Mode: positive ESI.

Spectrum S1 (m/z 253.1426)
> 69.0336 100 <C4H5O+>
> 81.0698 25 <C6H9+>
> 95.0855 7 <C7H11+>
> 104.1071 12
> 109.1017 4 <C8H13+>
> 133.0347 8
> 161.0291 6
> 206.9068 5
> 211.9124 28
> 213.0023 7
> 229.9255 7
> 230.9329 4
> 231.0050 5
> 253.1432 14 <C14H21O4+ precursor>
Result: Best ion formula, uncertain: C14H21O4+. This spectrum alone may not be enough to confirm it. (p = 0.68). RT = 829 s

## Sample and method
Organism: Mandrillus sphinx
Instrument: Q Exactive
Preparation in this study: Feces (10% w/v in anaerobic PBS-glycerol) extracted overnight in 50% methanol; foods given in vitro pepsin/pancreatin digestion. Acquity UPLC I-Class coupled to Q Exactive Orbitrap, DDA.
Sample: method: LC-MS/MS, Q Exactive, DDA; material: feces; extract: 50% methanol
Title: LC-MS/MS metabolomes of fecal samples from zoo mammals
Keywords: Feces
MassIVE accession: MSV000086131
